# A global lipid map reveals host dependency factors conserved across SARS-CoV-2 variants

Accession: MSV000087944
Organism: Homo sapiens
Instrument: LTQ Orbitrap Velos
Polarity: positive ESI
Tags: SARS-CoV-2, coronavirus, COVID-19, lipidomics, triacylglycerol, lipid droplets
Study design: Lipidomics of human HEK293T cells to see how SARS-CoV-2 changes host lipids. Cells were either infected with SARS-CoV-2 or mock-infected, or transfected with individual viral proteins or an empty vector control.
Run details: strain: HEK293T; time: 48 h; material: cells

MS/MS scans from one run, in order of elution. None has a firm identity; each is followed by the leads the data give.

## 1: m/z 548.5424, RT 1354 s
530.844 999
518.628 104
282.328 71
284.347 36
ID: Ion formula C36H70NO2+; adduct and structure open. This scan alone may not settle the call. Some main peaks are unassigned, so the spectrum may be mixed.

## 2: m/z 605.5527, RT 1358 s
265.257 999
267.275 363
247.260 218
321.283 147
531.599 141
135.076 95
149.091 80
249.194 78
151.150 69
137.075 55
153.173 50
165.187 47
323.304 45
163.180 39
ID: Best ion formula, uncertain: C39H73O4+. This scan alone may not settle the call. Some main peaks are unassigned, so the spectrum may be mixed.

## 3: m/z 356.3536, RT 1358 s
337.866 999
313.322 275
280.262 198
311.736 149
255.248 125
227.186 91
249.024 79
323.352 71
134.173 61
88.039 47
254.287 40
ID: Ion formula C22H46NO2+; adduct and structure open. Some main peaks are unassigned, so the spectrum may be mixed.

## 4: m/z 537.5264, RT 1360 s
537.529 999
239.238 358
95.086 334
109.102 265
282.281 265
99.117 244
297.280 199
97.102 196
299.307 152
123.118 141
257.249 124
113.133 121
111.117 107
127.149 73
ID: Ranked ion formulas (unconfirmed): C35H69O3+, score 0.58. If right, neutral C35H68O3, [M+H]+. Under C35H69O3+: fragments: 297.280 C19H37O2+, 257.249 C16H33O2+, 239.238 C16H31O+, 127.149 C9H19+, 123.118 C9H15+, 113.133 C8H17+, 111.117 C8H15+, 109.102 C8H13+, 99.117 C7H15+, 97.102 C7H13+, 95.086 C7H11+. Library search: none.

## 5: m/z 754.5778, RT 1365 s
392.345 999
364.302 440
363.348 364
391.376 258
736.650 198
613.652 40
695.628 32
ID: Ion formula C43H81NO7P+; adduct and structure open. Likely class: Glycerophospholipids. This scan alone may not settle the call.
Peak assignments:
364.302 C26H38N+

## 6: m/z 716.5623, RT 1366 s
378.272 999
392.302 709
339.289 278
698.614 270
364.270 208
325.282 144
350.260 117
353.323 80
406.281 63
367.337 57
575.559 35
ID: Ion formula C40H79NO7P+; adduct and structure open. This scan alone may not settle the call.

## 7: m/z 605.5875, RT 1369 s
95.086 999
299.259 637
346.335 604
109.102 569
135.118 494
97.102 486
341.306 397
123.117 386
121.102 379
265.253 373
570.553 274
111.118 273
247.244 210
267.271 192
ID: Likely inorganic or metal-containing ion. This scan alone may not settle the call.

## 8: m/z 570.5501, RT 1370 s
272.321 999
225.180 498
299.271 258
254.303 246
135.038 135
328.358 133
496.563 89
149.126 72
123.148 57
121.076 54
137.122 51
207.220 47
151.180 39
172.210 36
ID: Best ion formula, uncertain: C35H72NO4+. This scan alone may not settle the call. Some main peaks are unassigned, so the spectrum may be mixed.

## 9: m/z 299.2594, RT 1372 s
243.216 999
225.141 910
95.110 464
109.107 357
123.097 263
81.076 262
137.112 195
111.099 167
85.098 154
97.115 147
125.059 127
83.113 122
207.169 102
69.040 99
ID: Best ion formula, uncertain: C18H35O3+. This scan alone may not settle the call. Some main peaks are unassigned, so the spectrum may be mixed.

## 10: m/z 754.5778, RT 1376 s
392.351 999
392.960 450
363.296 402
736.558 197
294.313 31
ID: Ion formula C43H81NO7P+; adduct and structure open. This scan alone may not settle the call.

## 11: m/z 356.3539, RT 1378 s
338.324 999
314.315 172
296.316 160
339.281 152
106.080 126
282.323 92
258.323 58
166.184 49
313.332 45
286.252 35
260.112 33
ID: Ion formula C22H46NO2+; adduct and structure open. Some main peaks are unassigned, so the spectrum may be mixed.

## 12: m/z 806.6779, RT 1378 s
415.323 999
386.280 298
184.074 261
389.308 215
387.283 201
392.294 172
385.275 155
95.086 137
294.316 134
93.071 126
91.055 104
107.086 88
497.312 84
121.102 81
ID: Fragments with one fitting formula: 121.102 C9H13+, 107.086 C8H11+, 95.086 C7H11+, 93.071 C7H9+, 91.055 C7H7+. No formula scored well. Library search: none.

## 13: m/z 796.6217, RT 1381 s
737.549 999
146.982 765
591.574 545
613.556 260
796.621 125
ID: Best ion formula, uncertain: C44H88NNaO7P+. Likely class: Glycerophospholipids.
Peak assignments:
796.621 precursor
737.549 C41H79NaO7P+
146.982 C2H5NaO4P+

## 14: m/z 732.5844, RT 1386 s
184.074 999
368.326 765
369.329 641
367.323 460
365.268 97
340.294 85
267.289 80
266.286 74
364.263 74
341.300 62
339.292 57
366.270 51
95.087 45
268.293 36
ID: Best ion formula, uncertain: C41H81NO7P+. What was isolated is the M+2 isotope of that ion.

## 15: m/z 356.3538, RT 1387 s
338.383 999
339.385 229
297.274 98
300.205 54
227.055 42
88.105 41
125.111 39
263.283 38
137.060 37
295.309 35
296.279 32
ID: Ion formula C22H46NO2+; adduct and structure open. Some main peaks are unassigned, so the spectrum may be mixed.

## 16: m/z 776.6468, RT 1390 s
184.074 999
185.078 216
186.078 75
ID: Likely the lipid PC O-36:1 (C44H88NO7P, [M+H]+). What was isolated is the M+2 isotope of that ion.

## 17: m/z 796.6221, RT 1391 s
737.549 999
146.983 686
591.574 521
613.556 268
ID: Best ion formula, uncertain: C44H88NNaO7P+. Likely class: Glycerophospholipids.
Peak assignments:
737.549 C41H79NaO7P+
591.574 C39H75O3+
146.983 C2H5NaO4P+

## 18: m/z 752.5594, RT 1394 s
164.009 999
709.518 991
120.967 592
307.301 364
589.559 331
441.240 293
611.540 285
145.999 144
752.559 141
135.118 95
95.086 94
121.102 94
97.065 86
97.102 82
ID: Ion C41H80NNaO7P+, likely [M+Na]+ of C41H80NO7P; structure open. Likely class: Glycerophospholipids. This scan alone may not settle the call.
Peak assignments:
752.559 precursor
709.518 C39H75NaO7P+
611.540 C39H72NaO3+
589.559 C39H73O3+
441.240 C21H39NaO6P+
307.301 C21H39O+
164.009 C2H8NNaO4P+
145.999 C2H6NNaO3P+
135.118 C10H15+
121.102 C9H13+
97.102 C7H13+
97.065 C6H9O+
95.086 C7H11+

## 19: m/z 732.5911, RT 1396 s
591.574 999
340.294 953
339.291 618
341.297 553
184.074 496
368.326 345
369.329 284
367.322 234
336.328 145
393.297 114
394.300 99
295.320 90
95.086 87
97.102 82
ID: Best ion formula, uncertain: C41H83NO7P+. Likely class: Glycerophospholipids.
Peak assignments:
591.574 C39H75O3+
367.322 C23H43O3+
339.291 C21H39O3+
336.328 C22H42NO+
184.074 C5H15NO4P+
97.102 C7H13+
95.086 C7H11+

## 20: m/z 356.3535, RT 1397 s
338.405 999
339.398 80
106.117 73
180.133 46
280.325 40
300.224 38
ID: Ion formula C22H46NO2+; adduct and structure open. Some main peaks are unassigned, so the spectrum may be mixed.

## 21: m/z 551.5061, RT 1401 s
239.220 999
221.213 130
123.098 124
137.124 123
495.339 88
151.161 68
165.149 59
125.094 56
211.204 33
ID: Ion formula C35H67O4+; adduct and structure open. This scan alone may not settle the call. Some main peaks are unassigned, so the spectrum may be mixed.

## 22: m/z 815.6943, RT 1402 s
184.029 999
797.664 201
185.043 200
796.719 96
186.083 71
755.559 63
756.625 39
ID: Likely the lipid SM 42:2;O2 (C47H93N2O6P, [M+H]+). What was isolated is the M+2 isotope of that ion.

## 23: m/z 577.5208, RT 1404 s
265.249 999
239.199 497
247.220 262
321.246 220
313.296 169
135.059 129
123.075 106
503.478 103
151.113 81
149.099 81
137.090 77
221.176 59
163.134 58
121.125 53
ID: Ion formula C37H69O4+; adduct and structure open. This scan alone may not settle the call. Some main peaks are unassigned, so the spectrum may be mixed.

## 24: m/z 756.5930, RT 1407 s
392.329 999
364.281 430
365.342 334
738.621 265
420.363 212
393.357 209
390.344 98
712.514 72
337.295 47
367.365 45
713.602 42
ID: Best ion formula, uncertain: C43H83NO7P+. This scan alone may not settle the call.
Peak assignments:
420.363 C23H51NO3P+
392.329 C25H44O3+•
365.342 C24H45O2+

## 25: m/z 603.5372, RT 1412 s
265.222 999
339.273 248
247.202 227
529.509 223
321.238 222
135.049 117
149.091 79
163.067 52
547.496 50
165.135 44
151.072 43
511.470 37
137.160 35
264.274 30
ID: Best ion formula, uncertain: C39H71O4+. Some main peaks are unassigned, so the spectrum may be mixed.

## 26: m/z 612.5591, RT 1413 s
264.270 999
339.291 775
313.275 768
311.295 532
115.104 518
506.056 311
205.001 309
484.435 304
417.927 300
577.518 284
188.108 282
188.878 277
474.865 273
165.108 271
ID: Ion formula C37H74NO5+; adduct and structure open.

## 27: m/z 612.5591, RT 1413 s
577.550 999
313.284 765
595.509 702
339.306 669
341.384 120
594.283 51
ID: Likely inorganic or metal-containing ion.

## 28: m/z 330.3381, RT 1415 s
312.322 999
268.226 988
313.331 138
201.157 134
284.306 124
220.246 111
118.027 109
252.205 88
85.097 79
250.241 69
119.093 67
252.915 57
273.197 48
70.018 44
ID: Best ion formula, uncertain: C20H44NO2+. Some main peaks are unassigned, so the spectrum may be mixed.

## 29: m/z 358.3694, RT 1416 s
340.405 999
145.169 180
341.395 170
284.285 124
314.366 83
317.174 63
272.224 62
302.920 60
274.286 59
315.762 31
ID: Best ion formula, uncertain: C22H48NO2+. Some main peaks are unassigned, so the spectrum may be mixed.
